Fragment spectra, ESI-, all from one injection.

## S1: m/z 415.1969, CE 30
abundant [over 33%] | 59.0139 [C2H3O2-] 87.0091 [C3H3O3-]
less abundant [8 to 33%] | 74.9567 143.0715 [C7H11O3-] 226.7486 268.9216
Tentative composition C20H31O9-. The spectrum may be mixed. RT = 626 s

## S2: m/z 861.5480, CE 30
abundant [over 33%] | 241.0121 [C6H10O8P-] 281.2482 [C18H33O2-] 861.5485 [C45H82O13P- (precursor)]
less abundant [8 to 33%] | 274.3325 324.3344
C45H82O13P-; most likely C45H83O13P as [M-H]-. No structure assigned. Likely class: Glycerophospholipids. RT = 627 s

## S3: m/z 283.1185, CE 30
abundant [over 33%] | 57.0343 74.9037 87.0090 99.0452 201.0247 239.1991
Tentative composition C14H19O6-. A better scan would help confirm this. The spectrum may be mixed. RT = 626 s

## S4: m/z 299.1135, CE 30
abundant [over 33%] | 59.0138 [C2H3O2-] 87.0088 [C3H3O3-] 113.0616 [C6H9O2-] 217.0040
less abundant [8 to 33%] | 129.8336
Tentative composition C14H19O7-. The spectrum may be mixed. RT = 628 s

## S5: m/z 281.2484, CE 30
abundant [over 33%] | 281.2485 [C18H33O2- (precursor)]
low abundance [up to 8%] | 199.0979 237.1857 [C15H25O2- loss of C3H8]
Composition C18H33O2-; not identified further. A better scan would help confirm this. RT = 626 s

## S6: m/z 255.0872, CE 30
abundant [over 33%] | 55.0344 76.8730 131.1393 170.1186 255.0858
Tentative composition C12H15O6-. A better scan would help confirm this. The spectrum may be mixed. RT = 627 s

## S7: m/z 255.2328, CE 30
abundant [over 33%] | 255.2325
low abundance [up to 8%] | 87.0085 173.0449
Tentative composition C16H31O2-. A better scan would help confirm this. RT = 628 s

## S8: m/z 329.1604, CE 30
abundant [over 33%] | 59.0139 [C2H3O2-] 143.0711 [C7H11O3-] 329.1605 [C16H25O7- (precursor)]
less abundant [8 to 33%] | 56.0239 87.0087 [C3H3O3-] 193.7988
Tentative composition C16H25O7-. A better scan would help confirm this. The spectrum may be mixed. RT = 628 s

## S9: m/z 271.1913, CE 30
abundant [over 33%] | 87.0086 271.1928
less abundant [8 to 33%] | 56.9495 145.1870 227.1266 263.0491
Tentative composition C15H27O4-. The spectrum may be mixed. RT = 627 s

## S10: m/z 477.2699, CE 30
abundant [over 33%] | 59.0139 [C2H3O2-]
less abundant [8 to 33%] | 73.0295 [C3H5O2-] 91.9729 150.8678 392.7982
Tentative composition C23H41O10-. This ion alone may not settle the call. The spectrum may be mixed. RT = 626 s

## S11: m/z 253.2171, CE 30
abundant [over 33%] | 209.1545 [C13H21O2- loss of C3H8] 253.2165 [C16H29O2- (precursor)]
less abundant [8 to 33%] | 229.0123
Composition C16H29O2-; not identified further. A better scan would help confirm this. The spectrum may be mixed. RT = 626 s

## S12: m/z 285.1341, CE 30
abundant [over 33%] | 55.0364 59.0139 [C2H3O2-] 150.8787
Tentative composition C14H21O6-. The spectrum may be mixed. RT = 626 s

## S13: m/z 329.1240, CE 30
abundant [over 33%] | 59.0138 [C2H3O2-] 87.0091 [C3H3O3-] 143.0716 [C7H11O3-]
less abundant [8 to 33%] | 99.0455 [C5H7O2-] 312.1808
Tentative composition C15H21O8-. The spectrum may be mixed. RT = 627 s

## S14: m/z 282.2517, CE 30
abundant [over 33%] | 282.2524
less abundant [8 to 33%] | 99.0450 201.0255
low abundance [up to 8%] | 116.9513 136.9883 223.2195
Tentative composition C18H33O2-. What was isolated is the M+1 isotope of that ion. RT = 626 s

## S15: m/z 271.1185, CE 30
abundant [over 33%] | 59.0139 [C2H3O2-] 87.0087 [C3H3O3-] 109.8913 271.1199 [C13H19O6- (precursor)]
Tentative composition C13H19O6-. RT = 628 s

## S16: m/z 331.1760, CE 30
abundant [over 33%] | 59.0138 [C2H3O2-]
less abundant [8 to 33%] | 97.0657 [C6H9O-] 125.0607 [C7H9O2-] 148.1003 271.1183 [C13H19O6- loss of C3H8O]
low abundance [up to 8%] | 329.2587
Composition C16H27O7-; not identified further. A better scan would help confirm this. The spectrum may be mixed. RT = 626 s

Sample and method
Organism: Caenorhabditis elegans
Acquired on: Thermo Orbitrap ID-X Tribrid
Study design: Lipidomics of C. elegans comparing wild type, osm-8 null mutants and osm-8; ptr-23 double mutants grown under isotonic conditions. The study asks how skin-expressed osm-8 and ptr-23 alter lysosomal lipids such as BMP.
Sample: medium: NGM plates with OP50, 51 mM NaCl; genotype: osm-8(dr170) mutant; method: negative mode lipidomics, C18; time: day 1 adult; material: whole worms (day 1 adults)
Project: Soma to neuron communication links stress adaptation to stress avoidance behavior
